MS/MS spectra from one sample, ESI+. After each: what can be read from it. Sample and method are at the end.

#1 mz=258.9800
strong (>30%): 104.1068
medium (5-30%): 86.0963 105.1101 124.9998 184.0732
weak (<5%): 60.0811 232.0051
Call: Formula: undetermined. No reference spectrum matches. RT 13 s.

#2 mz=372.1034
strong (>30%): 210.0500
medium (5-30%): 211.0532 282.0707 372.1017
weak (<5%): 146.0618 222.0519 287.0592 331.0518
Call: Mass differences fit C6H10O5 to 210.0500. Best ion formula, uncertain: C17H19NNaO7+. Another ion of the same compound would help confirm this. RT 30 s.

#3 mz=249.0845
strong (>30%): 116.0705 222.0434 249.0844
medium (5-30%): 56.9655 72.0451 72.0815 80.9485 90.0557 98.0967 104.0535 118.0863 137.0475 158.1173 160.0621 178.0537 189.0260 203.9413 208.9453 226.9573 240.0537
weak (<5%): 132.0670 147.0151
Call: The ion is C10H14N2NaO4+. Another ion of the same compound would help confirm this. RT 31 s.

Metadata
Source: Homo sapiens
Instrument: Q Exactive
Preparation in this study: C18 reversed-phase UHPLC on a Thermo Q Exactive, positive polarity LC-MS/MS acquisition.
Method: C18 RP-UHPLC, positive mode, Q Exactive
Material: blood plasma
Project: ONR HumanStudy
Keywords: Sleep
